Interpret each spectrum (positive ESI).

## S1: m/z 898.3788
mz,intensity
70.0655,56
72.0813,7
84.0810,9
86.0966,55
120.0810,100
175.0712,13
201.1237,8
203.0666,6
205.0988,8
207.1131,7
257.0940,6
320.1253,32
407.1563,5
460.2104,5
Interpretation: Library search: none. Formula: undetermined. Low-mass fragments fit 120.0810 C8H10N+, 86.0966 C5H12N+, 84.0810 C5H10N+, 72.0813 C4H10N+, 70.0655 C4H8N+. Retention 2.8 min.

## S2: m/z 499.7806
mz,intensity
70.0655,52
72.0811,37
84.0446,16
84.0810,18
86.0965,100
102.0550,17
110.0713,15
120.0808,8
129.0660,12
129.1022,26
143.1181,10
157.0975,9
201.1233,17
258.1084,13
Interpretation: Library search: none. Formula: undetermined. Low-mass fragments fit 157.0975 C7H13N2O2+, 143.1181 C7H15N2O+, 129.0660 C5H9N2O2+, 120.0808 C8H10N+, 110.0713 C5H8N3+, 102.0550 C4H8NO2+, 86.0965 C5H12N+, 84.0810 C5H10N+, 84.0446 C4H6NO+, 72.0811 C4H10N+, 70.0655 C4H8N+. Retention 2.7 min.

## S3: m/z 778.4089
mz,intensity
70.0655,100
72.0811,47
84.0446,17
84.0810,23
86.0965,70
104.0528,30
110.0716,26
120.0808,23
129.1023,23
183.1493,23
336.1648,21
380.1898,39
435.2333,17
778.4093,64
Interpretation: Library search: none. Formula: undetermined. Low-mass fragments fit 120.0808 C8H10N+, 110.0716 C5H8N3+, 86.0965 C5H12N+, 84.0810 C5H10N+, 84.0446 C4H6NO+, 72.0811 C4H10N+, 70.0655 C4H8N+. Retention 2.8 min.

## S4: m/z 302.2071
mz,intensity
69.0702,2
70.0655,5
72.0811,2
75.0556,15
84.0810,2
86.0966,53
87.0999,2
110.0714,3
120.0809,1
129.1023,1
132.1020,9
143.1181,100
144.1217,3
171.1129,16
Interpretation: Tentatively Gly-Leu-Ile, CCC(C)C(NC(=O)C(CC(C)C)NC(=O)CN)C(=O)O or a related isomer (C14H27N3O4, [M+H]+). Retention 2.6 min.
Fragment ions: m/z 70.0655 C4H8N+; m/z 75.0556 C2H7N2O+; m/z 86.0966 C5H12N+; m/z 132.1020 C6H14NO2+; m/z 143.1181 C7H15N2O+; m/z 171.1129 C8H15N2O2+
Possible structures for C14H27N3O4 [M+H]+ (probability): 0.17 Gly-Ile-Ile, CCC(C)C(NC(=O)C(NC(=O)CN)C(C)CC)C(=O)O; 0.05 Gly-Leu-Ile, CCC(C)C(NC(=O)C(CC(C)C)NC(=O)CN)C(=O)O; 0.04 Gly-Ile-Leu, CCC(C)C(NC(=O)CN)C(=O)NC(CC(C)C)C(=O)O; 0.74 not listed

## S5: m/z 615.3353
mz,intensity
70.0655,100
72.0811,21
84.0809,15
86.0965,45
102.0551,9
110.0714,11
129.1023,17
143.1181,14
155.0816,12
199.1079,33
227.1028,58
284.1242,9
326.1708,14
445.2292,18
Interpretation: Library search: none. Tentative formulas, best first: C27H47N6O10+, score 0.37. Low-mass fragments fit 155.0816 C7H11N2O2+, 143.1181 C7H15N2O+, 110.0714 C5H8N3+, 102.0551 C4H8NO2+, 86.0965 C5H12N+, 84.0809 C5H10N+, 72.0811 C4H10N+, 70.0655 C4H8N+. Retention 2.6 min.

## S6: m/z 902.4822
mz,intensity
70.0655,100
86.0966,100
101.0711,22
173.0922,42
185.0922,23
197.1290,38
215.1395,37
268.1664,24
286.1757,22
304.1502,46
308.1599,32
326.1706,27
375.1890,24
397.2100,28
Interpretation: Ion formula probably C39H68N9O15+. Retention 2.8 min.
Fragment ions: m/z 70.0655 C4H8N+; m/z 86.0966 C5H12N+; m/z 101.0711 C4H9N2O+; m/z 173.0922 C7H13N2O3+; m/z 185.0922 C8H13N2O3+; m/z 197.1290 C10H17N2O2+; m/z 215.1395 C10H19N2O3+; m/z 268.1664 C13H22N3O3+; m/z 286.1757 C13H24N3O4+; m/z 304.1502 C12H22N3O6+; m/z 308.1599 C15H22N3O4+; m/z 326.1706 C15H24N3O5+

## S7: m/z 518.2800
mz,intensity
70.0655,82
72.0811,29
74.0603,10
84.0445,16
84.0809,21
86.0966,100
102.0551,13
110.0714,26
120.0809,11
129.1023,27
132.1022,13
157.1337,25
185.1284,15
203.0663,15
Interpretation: Likely formula C22H39N5O9 ([M+H]+, ion C22H40N5O9+). A better scan would help confirm this. Retention 2.6 min.
Fragment ions: m/z 70.0655 C4H8N+; m/z 72.0811 C4H10N+; m/z 74.0603 C3H8NO+; m/z 84.0445 C4H6NO+; m/z 84.0809 C5H10N+; m/z 86.0966 C5H12N+; m/z 102.0551 C4H8NO2+; m/z 110.0714 C5H8N3+; m/z 120.0809 C8H10N+; m/z 132.1022 C6H14NO2+; m/z 157.1337 C8H17N2O+; m/z 185.1284 C9H17N2O2+; m/z 203.0663 C7H11N2O5+

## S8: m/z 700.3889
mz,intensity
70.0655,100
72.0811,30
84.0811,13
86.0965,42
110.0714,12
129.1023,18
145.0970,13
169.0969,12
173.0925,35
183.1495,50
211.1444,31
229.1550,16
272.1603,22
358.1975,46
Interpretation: Likely formula C31H53N7O11 ([M+H]+, ion C31H54N7O11+). Retention 2.5 min.
Fragment ions: m/z 70.0655 C4H8N+; m/z 72.0811 C4H10N+; m/z 84.0811 C5H10N+; m/z 86.0965 C5H12N+; m/z 110.0714 C5H8N3+; m/z 145.0970 C6H13N2O2+; m/z 169.0969 C8H13N2O2+; m/z 173.0925 C7H13N2O3+; m/z 183.1495 C10H19N2O+; m/z 211.1444 C11H19N2O2+; m/z 229.1550 C11H21N2O3+; m/z 272.1603 C12H22N3O4+
Possible structures for C31H53N7O11 [M+H]+ (probability): 0.13 CC(C)CC(NC(=O)C1CCCN1C(=O)C(C)NC(=O)C(NC(=O)C(C)NC(=O)C(N)C(C)O)C(C)C)C(=O)NC(CCC(=O)O)C(=O)O (in silico); 0.87 not listed

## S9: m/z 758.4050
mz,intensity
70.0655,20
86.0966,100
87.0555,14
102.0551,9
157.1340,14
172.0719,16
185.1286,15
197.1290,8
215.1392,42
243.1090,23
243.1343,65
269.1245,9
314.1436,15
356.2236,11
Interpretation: Likely formula C32H55N9O12 ([M+H]+, ion C32H56N9O12+). Retention 2.6 min.
Fragment ions: m/z 70.0655 C4H8N+; m/z 86.0966 C5H12N+; m/z 87.0555 C3H7N2O+; m/z 102.0551 C4H8NO2+; m/z 157.1340 C8H17N2O+; m/z 172.0719 C6H10N3O3+; m/z 185.1286 C9H17N2O2+; m/z 197.1290 C10H17N2O2+; m/z 215.1392 C10H19N2O3+; m/z 243.1090 C9H15N4O4+; m/z 243.1343 C11H19N2O4+; m/z 356.2236 C22H30NO3+

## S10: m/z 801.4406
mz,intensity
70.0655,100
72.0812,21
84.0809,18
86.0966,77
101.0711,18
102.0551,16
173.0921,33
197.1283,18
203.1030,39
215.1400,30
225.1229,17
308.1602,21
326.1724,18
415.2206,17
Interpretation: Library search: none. Formula: undetermined. Low-mass fragments fit 173.0921 C7H13N2O3+, 102.0551 C4H8NO2+, 101.0711 C4H9N2O+, 86.0966 C5H12N+, 84.0809 C5H10N+, 72.0812 C4H10N+, 70.0655 C4H8N+. Retention 2.7 min.

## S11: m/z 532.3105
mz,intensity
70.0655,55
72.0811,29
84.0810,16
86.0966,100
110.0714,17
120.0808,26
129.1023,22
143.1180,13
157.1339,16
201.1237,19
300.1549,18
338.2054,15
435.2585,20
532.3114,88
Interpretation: Likely formula C25H43N5O6 ([M+Na]+, ion C25H43N5NaO6+). Retention 2.6 min.
Fragment ions: m/z 70.0655 C4H8N+; m/z 72.0811 C4H10N+; m/z 84.0810 C5H10N+; m/z 86.0966 C5H12N+; m/z 110.0714 C5H8N3+; m/z 120.0808 C8H10N+; m/z 143.1180 C7H15N2O+; m/z 157.1339 C8H17N2O+; m/z 201.1237 C9H17N2O3+; m/z 300.1549 C13H22N3O5+; m/z 338.2054 C15H29N3NaO4+; m/z 435.2585 C20H36N4NaO5+ (loss of C5H7NO); m/z 532.3114 C25H43N5NaO6+ precursor

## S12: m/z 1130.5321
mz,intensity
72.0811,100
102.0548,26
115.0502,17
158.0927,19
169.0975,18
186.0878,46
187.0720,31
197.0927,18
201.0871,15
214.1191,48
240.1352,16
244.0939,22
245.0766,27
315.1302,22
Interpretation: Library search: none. Formula: undetermined. Low-mass fragments fit 169.0975 C8H13N2O2+, 158.0927 C6H12N3O2+, 115.0502 C4H7N2O2+, 102.0548 C4H8NO2+, 72.0811 C4H10N+. Retention 2.6 min.

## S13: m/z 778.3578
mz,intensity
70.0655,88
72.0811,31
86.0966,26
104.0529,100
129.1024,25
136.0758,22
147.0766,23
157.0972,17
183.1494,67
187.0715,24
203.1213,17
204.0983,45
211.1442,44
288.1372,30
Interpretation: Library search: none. Formula: undetermined. Low-mass fragments fit 157.0972 C7H13N2O2+, 147.0766 C5H11N2O3+, 136.0758 C8H10NO+, 86.0966 C5H12N+, 72.0811 C4H10N+, 70.0655 C4H8N+. Retention 2.7 min.

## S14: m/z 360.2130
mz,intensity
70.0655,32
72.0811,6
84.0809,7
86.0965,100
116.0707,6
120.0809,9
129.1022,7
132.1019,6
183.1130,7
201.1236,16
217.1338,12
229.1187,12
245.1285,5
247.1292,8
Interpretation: Tentatively Leu-Asp-Ile, CCC(C)C(NC(=O)C(CC(=O)O)NC(=O)C(N)CC(C)C)C(=O)O or a related isomer (C16H29N3O6, [M+H]+). Retention 2.6 min.
Fragment ions: m/z 70.0655 C4H8N+; m/z 72.0811 C4H10N+; m/z 84.0809 C5H10N+; m/z 86.0965 C5H12N+; m/z 116.0707 C5H10NO2+; m/z 120.0809 C8H10N+; m/z 132.1019 C6H14NO2+; m/z 183.1130 C9H15N2O2+; m/z 201.1236 C9H17N2O3+; m/z 217.1338 C13H17N2O+; m/z 229.1187 C10H17N2O4+; m/z 245.1285 C14H17N2O2+; m/z 247.1292 C10H19N2O5+
Possible structures for C16H29N3O6 [M+H]+ (probability): 0.13 Ile-Asp-Ile, CCC(C)C(N)C(=O)NC(CC(=O)O)C(=O)NC(C(=O)O)C(C)CC; 0.08 Leu-Asp-Ile, CCC(C)C(NC(=O)C(CC(=O)O)NC(=O)C(N)CC(C)C)C(=O)O; 0.06 Ile-Asp-Leu, CCC(C)C(N)C(=O)NC(CC(=O)O)C(=O)NC(CC(C)C)C(=O)O; 0.06 Leu-Asp-Leu, CC(C)CC(N)C(=O)NC(CC(=O)O)C(=O)NC(CC(C)C)C(=O)O; 0.67 not listed

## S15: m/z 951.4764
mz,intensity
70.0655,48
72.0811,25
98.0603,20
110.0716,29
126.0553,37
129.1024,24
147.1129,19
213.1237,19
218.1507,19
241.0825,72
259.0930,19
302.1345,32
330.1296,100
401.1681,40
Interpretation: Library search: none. Formula: undetermined. Low-mass fragments fit 147.1129 C6H15N2O2+, 126.0553 C6H8NO2+, 110.0716 C5H8N3+, 98.0603 C5H8NO+, 72.0811 C4H10N+, 70.0655 C4H8N+. Retention 2.8 min.

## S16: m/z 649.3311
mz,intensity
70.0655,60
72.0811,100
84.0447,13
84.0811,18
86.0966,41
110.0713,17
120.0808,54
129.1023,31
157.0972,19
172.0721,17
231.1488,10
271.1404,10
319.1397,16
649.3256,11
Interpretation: Likely formula C29H44N8O9 ([M+H]+, ion C29H45N8O9+). Retention 2.7 min.
Fragment ions: m/z 70.0655 C4H8N+; m/z 72.0811 C4H10N+; m/z 84.0447 C4H6NO+; m/z 84.0811 C5H10N+; m/z 86.0966 C5H12N+; m/z 110.0713 C5H8N3+; m/z 120.0808 C8H10N+; m/z 157.0972 C7H13N2O2+; m/z 172.0721 C6H10N3O3+; m/z 231.1488 C14H19N2O+; m/z 271.1404 C11H19N4O4+; m/z 649.3256 C29H45N8O9+ precursor

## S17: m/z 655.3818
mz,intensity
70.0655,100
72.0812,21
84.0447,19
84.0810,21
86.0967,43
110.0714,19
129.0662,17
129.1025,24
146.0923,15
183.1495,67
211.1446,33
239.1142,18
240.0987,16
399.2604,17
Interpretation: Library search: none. Tentative formulas, best first: C34H51N6O7+, score 0.10. Low-mass fragments fit 146.0923 C5H12N3O2+, 129.0662 C5H9N2O2+, 110.0714 C5H8N3+, 86.0967 C5H12N+, 84.0810 C5H10N+, 84.0447 C4H6NO+, 72.0812 C4H10N+, 70.0655 C4H8N+. Retention 2.5 min.

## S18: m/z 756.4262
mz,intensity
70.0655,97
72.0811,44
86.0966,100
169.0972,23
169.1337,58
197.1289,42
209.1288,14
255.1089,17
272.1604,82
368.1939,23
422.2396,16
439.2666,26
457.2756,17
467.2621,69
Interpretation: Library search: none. Formula: undetermined. Low-mass fragments fit 169.1337 C9H17N2O+, 169.0972 C8H13N2O2+, 86.0966 C5H12N+, 72.0811 C4H10N+, 70.0655 C4H8N+. Retention 2.8 min.

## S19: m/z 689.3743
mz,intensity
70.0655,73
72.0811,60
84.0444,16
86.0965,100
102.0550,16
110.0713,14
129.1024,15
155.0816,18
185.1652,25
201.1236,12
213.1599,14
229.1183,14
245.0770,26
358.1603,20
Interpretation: Ion formula probably C30H53N6O12+. Retention 2.7 min.
Fragment ions: m/z 70.0655 C4H8N+; m/z 72.0811 C4H10N+; m/z 84.0444 C4H6NO+; m/z 86.0965 C5H12N+; m/z 102.0550 C4H8NO2+; m/z 110.0713 C5H8N3+; m/z 155.0816 C7H11N2O2+; m/z 185.1652 C10H21N2O+; m/z 201.1236 C9H17N2O3+; m/z 213.1599 C11H21N2O2+; m/z 229.1183 C10H17N2O4+; m/z 245.0770 C9H13N2O6+

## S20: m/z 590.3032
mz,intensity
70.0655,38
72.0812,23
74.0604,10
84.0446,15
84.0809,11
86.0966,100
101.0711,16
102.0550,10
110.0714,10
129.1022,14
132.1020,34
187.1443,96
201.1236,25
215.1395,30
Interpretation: Ion formula probably C29H44N5O6S+. The call may need more than this one scan. Retention 2.6 min.
Fragment ions: m/z 70.0655 C4H8N+; m/z 72.0812 C4H10N+; m/z 74.0604 C3H8NO+; m/z 84.0446 C4H6NO+; m/z 84.0809 C5H10N+; m/z 86.0966 C5H12N+; m/z 101.0711 C4H9N2O+; m/z 102.0550 C4H8NO2+; m/z 110.0714 C5H8N3+; m/z 132.1020 C6H14NO2+; m/z 187.1443 C9H19N2O2+; m/z 201.1236 C9H17N2O3+; m/z 215.1395 C10H19N2O3+

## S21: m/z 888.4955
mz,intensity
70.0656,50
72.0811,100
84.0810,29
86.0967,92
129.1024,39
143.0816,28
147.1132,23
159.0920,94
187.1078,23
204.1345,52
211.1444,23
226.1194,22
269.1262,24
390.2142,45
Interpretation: Ion formula probably C41H66N11O11+. Retention 2.8 min.
Fragment ions: m/z 70.0656 C4H8N+; m/z 72.0811 C4H10N+; m/z 84.0810 C5H10N+; m/z 86.0967 C5H12N+; m/z 143.0816 C6H11N2O2+; m/z 147.1132 C6H15N2O2+; m/z 159.0920 C10H11N2+; m/z 187.1078 C8H15N2O3+; m/z 204.1345 C8H18N3O3+; m/z 211.1444 C11H19N2O2+; m/z 226.1194 C10H16N3O3+; m/z 269.1262 C12H13N8+

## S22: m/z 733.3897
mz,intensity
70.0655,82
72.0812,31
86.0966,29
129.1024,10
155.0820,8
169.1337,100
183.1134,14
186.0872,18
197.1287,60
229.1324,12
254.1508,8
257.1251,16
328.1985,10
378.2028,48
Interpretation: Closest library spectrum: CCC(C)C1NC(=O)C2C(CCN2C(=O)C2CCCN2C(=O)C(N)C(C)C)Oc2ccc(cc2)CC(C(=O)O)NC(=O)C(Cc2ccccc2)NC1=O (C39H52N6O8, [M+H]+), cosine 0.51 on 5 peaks; too weak to name it. Formula: undetermined. Low-mass fragments fit 169.1337 C9H17N2O+, 155.0820 C7H11N2O2+, 86.0966 C5H12N+, 72.0812 C4H10N+, 70.0655 C4H8N+. Retention 2.5 min.

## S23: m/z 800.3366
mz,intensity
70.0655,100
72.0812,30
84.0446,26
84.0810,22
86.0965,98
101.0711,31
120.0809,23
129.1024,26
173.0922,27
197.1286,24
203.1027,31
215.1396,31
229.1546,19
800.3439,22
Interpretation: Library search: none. Formula: undetermined. Low-mass fragments fit 173.0922 C7H13N2O3+, 120.0809 C8H10N+, 101.0711 C4H9N2O+, 86.0965 C5H12N+, 84.0810 C5H10N+, 84.0446 C4H6NO+, 72.0812 C4H10N+, 70.0655 C4H8N+. Retention 2.7 min.

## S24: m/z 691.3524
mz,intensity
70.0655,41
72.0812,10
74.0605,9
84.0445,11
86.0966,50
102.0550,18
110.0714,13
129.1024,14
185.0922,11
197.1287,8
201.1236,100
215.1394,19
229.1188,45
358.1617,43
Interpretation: Likely formula C29H50N6O13 ([M+H]+, ion C29H51N6O13+). Retention 2.7 min.
Fragment ions: m/z 70.0655 C4H8N+; m/z 72.0812 C4H10N+; m/z 74.0605 C3H8NO+; m/z 84.0445 C4H6NO+; m/z 86.0966 C5H12N+; m/z 102.0550 C4H8NO2+; m/z 110.0714 C5H8N3+; m/z 185.0922 C8H13N2O3+; m/z 197.1287 C10H17N2O2+; m/z 201.1236 C9H17N2O3+; m/z 215.1394 C10H19N2O3+; m/z 229.1188 C10H17N2O4+; m/z 358.1617 C15H24N3O7+

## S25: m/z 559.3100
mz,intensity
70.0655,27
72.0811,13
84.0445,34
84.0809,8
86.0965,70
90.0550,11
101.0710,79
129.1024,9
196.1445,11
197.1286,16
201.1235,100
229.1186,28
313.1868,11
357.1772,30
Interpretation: Likely formula C24H42N6O9 ([M+H]+, ion C24H43N6O9+). Retention 2.6 min.
Fragment ions: m/z 70.0655 C4H8N+; m/z 72.0811 C4H10N+; m/z 84.0445 C4H6NO+; m/z 84.0809 C5H10N+; m/z 86.0965 C5H12N+; m/z 90.0550 C3H8NO2+; m/z 101.0710 C4H9N2O+; m/z 196.1445 C10H18N3O+; m/z 197.1286 C10H17N2O2+; m/z 201.1235 C9H17N2O3+; m/z 229.1186 C10H17N2O4+; m/z 357.1772 C15H25N4O6+
Possible structures for C24H42N6O9 [M+H]+ (probability): 0.10 CC(C)CC(NC(=O)C(N)CC(=O)O)C(=O)NC(CCC(N)=O)C(=O)NC(CC(C)C)C(=O)NC(C)C(=O)O (in silico); 0.90 not listed

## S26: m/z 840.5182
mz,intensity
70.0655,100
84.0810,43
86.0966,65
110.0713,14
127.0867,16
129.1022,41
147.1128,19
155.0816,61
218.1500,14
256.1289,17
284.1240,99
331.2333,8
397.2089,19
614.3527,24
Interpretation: Likely formula C39H69N9O11 ([M+H]+, ion C39H70N9O11+). Retention 2.7 min.
Fragment ions: m/z 70.0655 C4H8N+; m/z 84.0810 C5H10N+; m/z 86.0966 C5H12N+; m/z 110.0713 C5H8N3+; m/z 127.0867 C6H11N2O+; m/z 147.1128 C6H15N2O2+; m/z 155.0816 C7H11N2O2+; m/z 218.1500 C9H20N3O3+; m/z 256.1289 C11H18N3O4+; m/z 284.1240 C12H18N3O5+; m/z 331.2333 C15H31N4O4+

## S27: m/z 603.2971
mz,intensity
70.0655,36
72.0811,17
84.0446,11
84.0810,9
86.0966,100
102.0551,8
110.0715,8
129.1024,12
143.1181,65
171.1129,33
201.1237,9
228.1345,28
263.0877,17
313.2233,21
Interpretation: Ion formula probably C25H43N6O11+. Retention 2.5 min.
Fragment ions: m/z 70.0655 C4H8N+; m/z 72.0811 C4H10N+; m/z 84.0446 C4H6NO+; m/z 84.0810 C5H10N+; m/z 86.0966 C5H12N+; m/z 102.0551 C4H8NO2+; m/z 110.0715 C5H8N3+; m/z 143.1181 C7H15N2O+; m/z 171.1129 C8H15N2O2+; m/z 201.1237 C9H17N2O3+; m/z 228.1345 C10H18N3O3+; m/z 263.0877 C9H15N2O7+; m/z 313.2233 C15H29N4O3+

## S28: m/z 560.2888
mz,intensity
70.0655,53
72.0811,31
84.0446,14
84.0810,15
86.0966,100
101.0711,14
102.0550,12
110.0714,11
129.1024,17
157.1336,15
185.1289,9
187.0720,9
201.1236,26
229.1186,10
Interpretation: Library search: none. Formula: undetermined. Low-mass fragments fit 157.1336 C8H17N2O+, 110.0714 C5H8N3+, 102.0550 C4H8NO2+, 101.0711 C4H9N2O+, 86.0966 C5H12N+, 84.0810 C5H10N+, 84.0446 C4H6NO+, 72.0811 C4H10N+, 70.0655 C4H8N+. Retention 2.7 min.

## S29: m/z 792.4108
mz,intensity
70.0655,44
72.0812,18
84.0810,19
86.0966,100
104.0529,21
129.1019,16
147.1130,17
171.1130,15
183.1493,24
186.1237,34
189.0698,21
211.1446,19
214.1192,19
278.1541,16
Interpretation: Ion formula probably C33H62N9O9S2+. Retention 2.7 min.
Fragment ions: m/z 70.0655 C4H8N+; m/z 72.0812 C4H10N+; m/z 84.0810 C5H10N+; m/z 86.0966 C5H12N+; m/z 104.0529 C4H10NS+; m/z 147.1130 C6H15N2O2+; m/z 171.1130 C8H15N2O2+; m/z 183.1493 C10H19N2O+; m/z 186.1237 C8H16N3O2+

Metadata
Source: Mus musculus
MS platform: Q Exactive
Preparation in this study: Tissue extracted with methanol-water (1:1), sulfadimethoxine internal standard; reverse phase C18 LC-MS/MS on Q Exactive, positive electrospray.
Material: jejunum
Method: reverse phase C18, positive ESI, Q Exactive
Extract: methanol-water (1:1)
Dataset: ABX 3D Mouse Plates 1-16
Tags: 3DMouse
Accession: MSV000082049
